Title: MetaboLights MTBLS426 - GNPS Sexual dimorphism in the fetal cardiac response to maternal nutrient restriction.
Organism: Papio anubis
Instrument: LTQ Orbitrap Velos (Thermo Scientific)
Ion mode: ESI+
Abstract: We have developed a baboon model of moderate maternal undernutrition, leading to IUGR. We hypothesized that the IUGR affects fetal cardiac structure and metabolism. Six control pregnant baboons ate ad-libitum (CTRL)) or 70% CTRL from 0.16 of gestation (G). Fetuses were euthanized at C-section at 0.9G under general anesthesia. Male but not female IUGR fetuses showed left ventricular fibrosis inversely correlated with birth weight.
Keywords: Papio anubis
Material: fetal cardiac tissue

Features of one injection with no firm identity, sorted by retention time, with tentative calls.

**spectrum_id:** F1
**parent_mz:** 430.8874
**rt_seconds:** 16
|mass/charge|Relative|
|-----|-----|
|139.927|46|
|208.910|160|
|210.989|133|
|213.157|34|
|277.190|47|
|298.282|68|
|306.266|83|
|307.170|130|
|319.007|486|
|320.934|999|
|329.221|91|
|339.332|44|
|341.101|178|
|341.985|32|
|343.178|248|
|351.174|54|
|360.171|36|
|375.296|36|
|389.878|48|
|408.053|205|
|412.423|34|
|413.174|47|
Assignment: Likely inorganic or metal-containing ion. A better scan would help confirm this. Estimated probability 0.78.

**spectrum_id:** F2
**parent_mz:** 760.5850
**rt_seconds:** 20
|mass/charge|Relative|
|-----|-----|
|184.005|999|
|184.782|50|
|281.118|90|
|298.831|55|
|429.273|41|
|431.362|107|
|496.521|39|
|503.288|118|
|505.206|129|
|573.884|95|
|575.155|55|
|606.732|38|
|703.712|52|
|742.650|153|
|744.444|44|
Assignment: Tentative composition C42H83NO8P+. A better scan would help confirm this. Much of the strong signal is not assigned to this ion.

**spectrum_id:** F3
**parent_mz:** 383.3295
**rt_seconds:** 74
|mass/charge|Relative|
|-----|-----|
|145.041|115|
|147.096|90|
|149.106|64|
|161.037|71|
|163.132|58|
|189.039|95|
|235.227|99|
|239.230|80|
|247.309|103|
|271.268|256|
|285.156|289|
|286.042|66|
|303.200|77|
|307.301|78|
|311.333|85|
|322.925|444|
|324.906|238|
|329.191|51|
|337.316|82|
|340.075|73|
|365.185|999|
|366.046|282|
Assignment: Small ions: 163.132 C8H19O3+, 149.106 C9H13N2+.

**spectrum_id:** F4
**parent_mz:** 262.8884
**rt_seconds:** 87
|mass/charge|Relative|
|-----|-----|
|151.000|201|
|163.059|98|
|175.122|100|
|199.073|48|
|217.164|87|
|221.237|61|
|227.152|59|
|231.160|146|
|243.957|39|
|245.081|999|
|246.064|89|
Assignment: Likely inorganic or metal-containing ion. A better scan would help confirm this. Estimated probability 0.74.

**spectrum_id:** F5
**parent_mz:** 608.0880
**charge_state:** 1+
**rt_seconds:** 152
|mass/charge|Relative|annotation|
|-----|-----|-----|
|138.008|174||
|147.008|53||
|167.998|63||
|185.980|149|C2H5NO7P+|
|190.982|52||
|204.037|839||
|249.176|63||
|282.297|52||
|307.051|59||
|323.154|85||
|403.267|87||
|404.993|999||
|485.486|70||
|514.345|51||
|543.475|88||
|544.402|244||
|545.421|77||
|573.265|72||
|589.438|88||
|590.438|839||
|591.480|694||
|597.030|81||
Assignment: Tentative composition C17H28N3O17P2+. Estimated probability 0.66.

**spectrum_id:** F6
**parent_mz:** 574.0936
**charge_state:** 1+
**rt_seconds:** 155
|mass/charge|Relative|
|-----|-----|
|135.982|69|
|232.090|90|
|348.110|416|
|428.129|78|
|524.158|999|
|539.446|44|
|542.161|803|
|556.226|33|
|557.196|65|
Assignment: Composition C16H26N5O14P2+; not identified further. A better scan would help confirm this. Much of the strong signal is not assigned to this ion.

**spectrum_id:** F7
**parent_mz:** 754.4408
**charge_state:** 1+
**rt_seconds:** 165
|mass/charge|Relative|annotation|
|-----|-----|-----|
|103.039|999|C4H7O3+|
|103.075|33||
|117.091|39||
|121.086|32||
|131.070|126|C6H11O3+|
|133.086|721|C6H13O3+|
|147.065|147|C6H11O4+|
|163.096|41|C7H15O4+|
|175.096|60|C8H15O4+|
|177.112|141|C8H17O4+|
|191.091|35||
|207.123|43|C9H19O5+|
Assignment: Ion C32H68NO18+, likely [M+NH4]+ of C32H64O18; structure open. Estimated probability 0.87.

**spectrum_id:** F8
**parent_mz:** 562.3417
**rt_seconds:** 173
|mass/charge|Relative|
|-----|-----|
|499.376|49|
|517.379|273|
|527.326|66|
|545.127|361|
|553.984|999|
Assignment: Composition C24H52NO13+; not identified further. A better scan would help confirm this. Much of the strong signal is not assigned to this ion.
